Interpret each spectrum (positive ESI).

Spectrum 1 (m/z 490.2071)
84.081 <63> C5H10N+ / 86.096 <121> C5H12N+ / 112.076 <243> C6H10NO+
164.106 <52> C10H14NO+ / 184.072 <35> / 201.085 <40>
229.085 <635> C14H13O3+ / 230.090 <43> / 275.060 <35>
314.175 <1000> C19H24NO3+ loss of C6H8O6 / 315.178 <112> / 317.088 <32>
405.111 <36> / 458.907 <31> / 464.358 <36>
-> C25H32NO9+; most likely C25H31NO9 as [M+H]+. No structure assigned. (p = 0.85).
Possible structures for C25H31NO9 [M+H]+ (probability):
COc1cc(C=CC=CC=CC(=O)N2CCCCC2)ccc1OC1OC(C(=O)O)C(O)C(O)C1O (in silico), p=0.15
none of these, p=0.85

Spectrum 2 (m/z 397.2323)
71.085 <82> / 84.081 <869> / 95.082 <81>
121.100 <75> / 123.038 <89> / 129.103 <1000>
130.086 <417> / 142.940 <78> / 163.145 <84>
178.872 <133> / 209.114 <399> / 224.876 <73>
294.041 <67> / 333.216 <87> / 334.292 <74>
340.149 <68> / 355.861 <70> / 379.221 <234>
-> Formula candidates: C19H30N6NaO2+ (65% of fragment height); C20H33N2O6+ (46% of fragment height). The first would be C19H30N6O2 as [M+Na]+. Under C19H30N6NaO2+: main product ions: 379.221 C19H28N6NaO+, 209.114 C8H13N6O+, 130.086 C6H12NO2+, 129.103 C6H13N2O+, 84.081 C5H10N+, 71.085 C5H11+. Neutral losses: H2O to 379.221.

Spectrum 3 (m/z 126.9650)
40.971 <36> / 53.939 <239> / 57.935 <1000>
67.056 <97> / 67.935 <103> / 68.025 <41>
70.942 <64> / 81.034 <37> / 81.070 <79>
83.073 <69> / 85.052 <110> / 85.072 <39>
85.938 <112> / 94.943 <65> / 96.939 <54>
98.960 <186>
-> Likely inorganic or metal-containing ion. (p = 0.80).

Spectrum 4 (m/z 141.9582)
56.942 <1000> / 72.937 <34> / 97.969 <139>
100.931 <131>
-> Likely inorganic or metal-containing ion. (p = 0.80).

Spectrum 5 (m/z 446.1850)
85.027 <42> / 93.046 <41> / 100.112 <247> C6H14N+
103.053 <71> / 105.070 <64> C8H9+ / 121.042 <66>
167.014 <200> C6H5N3OS+• / 204.084 <37> / 238.094 <70>
240.110 <37> / 256.106 <50> / 286.064 <276> C14H12N3O2S+ loss of C7H16N2O2
304.074 <416> C14H14N3O3S+ loss of C7H14N2O / 321.099 <1000> / 322.109 <74>
347.080 <255> C15H15N4O4S+ loss of C6H13N / 348.086 <66> / 370.811 <43>
-> C21H28N5O4S+; most likely C21H27N5O4S as [M+H]+. No structure assigned. (p = 0.95).

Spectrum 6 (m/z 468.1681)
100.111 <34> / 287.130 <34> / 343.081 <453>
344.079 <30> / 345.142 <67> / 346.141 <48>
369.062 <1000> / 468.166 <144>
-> Unassigned.

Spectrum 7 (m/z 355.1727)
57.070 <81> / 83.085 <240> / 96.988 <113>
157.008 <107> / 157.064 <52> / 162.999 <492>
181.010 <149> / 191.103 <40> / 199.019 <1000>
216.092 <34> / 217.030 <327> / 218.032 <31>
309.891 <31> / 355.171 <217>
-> By mass alone: 83.085 C6H11+, 57.070 C4H9+.

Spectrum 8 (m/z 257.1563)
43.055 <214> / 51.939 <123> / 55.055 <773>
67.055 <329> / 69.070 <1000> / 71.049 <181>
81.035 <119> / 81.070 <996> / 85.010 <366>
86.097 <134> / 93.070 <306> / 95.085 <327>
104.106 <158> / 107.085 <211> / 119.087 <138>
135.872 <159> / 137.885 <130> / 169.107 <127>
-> By mass alone: 107.085 C8H11+, 104.106 C5H14NO+, 95.085 C7H11+, 93.070 C7H9+, 81.070 C6H9+, 71.049 C4H7O+, 69.070 C5H9+, 43.055 C3H7+. Commonly read as 104.106 (choline), though other structures fit.

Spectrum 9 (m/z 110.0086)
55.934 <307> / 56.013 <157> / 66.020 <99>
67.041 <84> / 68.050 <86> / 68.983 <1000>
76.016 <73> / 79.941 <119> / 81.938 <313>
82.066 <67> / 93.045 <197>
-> Likely inorganic or metal-containing ion. (p = 0.80).

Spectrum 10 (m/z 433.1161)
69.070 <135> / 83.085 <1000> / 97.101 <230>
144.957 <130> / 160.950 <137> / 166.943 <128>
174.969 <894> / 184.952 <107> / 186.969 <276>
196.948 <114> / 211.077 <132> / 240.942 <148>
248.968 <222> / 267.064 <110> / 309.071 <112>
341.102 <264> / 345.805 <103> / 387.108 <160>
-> By mass alone: 97.101 C7H13+, 83.085 C6H11+, 69.070 C5H9+.

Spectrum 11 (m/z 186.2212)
41.039 <384> C3H5+ loss of C9H23N / 44.048 <70> / 53.040 <75>
56.942 <35> / 57.071 <141> C4H9+ loss of C8H19N / 67.054 <49>
72.081 <51> C4H10N+ loss of C8H18 / 74.096 <114> C4H12N+ loss of C8H16 / 80.056 <39>
93.056 <87> / 96.935 <52> / 98.969 <48>
113.937 <49> / 128.145 <43> / 130.063 <32>
130.159 <633> C8H20N+ loss of C4H8 / 141.980 <43> / 186.221 <1000> precursor
-> Best ion formula, uncertain: C12H28N+. The call may need more than this one scan. (p = 0.84).

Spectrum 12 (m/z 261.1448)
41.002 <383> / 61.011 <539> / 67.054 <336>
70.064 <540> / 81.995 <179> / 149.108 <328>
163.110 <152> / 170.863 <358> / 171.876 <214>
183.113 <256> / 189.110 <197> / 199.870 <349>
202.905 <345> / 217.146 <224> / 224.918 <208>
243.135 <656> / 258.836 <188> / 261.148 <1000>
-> By mass alone: 70.064 C4H8N+, 67.054 C5H7+, 41.002 C2HO+. Commonly read as 70.064 (proline immonium), though other structures fit.

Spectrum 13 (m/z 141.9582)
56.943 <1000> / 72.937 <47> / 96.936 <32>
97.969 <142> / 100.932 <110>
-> Likely inorganic or metal-containing ion. (p = 0.80).

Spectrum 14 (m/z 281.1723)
85.027 <103> / 99.078 <32> / 100.038 <36>
109.065 <49> C7H9O+ loss of C7H17NaO3 / 147.117 <36> / 171.063 <1000> C6H12NaO4+ loss of C8H14
199.142 <31> / 208.849 <47> / 227.141 <42>
234.930 <40> / 235.129 <38> / 250.177 <86>
281.171 <647> precursor
-> Best ion formula, uncertain: C14H26NaO4+. (p = 0.66).

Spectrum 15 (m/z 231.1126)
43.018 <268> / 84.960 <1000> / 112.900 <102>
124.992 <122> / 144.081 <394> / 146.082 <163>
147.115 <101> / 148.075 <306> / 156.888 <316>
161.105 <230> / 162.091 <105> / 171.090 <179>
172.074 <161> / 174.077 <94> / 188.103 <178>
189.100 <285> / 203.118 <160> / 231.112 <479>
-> C13H15N2O2+; most likely C13H14N2O2 as [M+H]+. No structure assigned. Some main peaks are unassigned, so the spectrum may be mixed.

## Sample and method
Species: Homo sapiens
MS platform: 6545 Q-TOF LC/MS
Dataset: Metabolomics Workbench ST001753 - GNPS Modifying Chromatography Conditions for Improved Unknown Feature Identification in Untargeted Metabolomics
